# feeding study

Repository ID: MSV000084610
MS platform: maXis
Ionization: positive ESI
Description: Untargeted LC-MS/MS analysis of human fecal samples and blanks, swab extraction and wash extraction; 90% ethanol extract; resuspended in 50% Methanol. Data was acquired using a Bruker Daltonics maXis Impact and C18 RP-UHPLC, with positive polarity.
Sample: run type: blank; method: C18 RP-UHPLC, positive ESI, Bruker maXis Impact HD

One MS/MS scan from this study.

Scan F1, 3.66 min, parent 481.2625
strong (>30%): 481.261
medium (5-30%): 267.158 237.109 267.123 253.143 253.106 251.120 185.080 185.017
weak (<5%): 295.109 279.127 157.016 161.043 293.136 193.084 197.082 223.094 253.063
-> Best ion formula, uncertain: C20H42NaO11+. Another ion of the same compound would help confirm this.
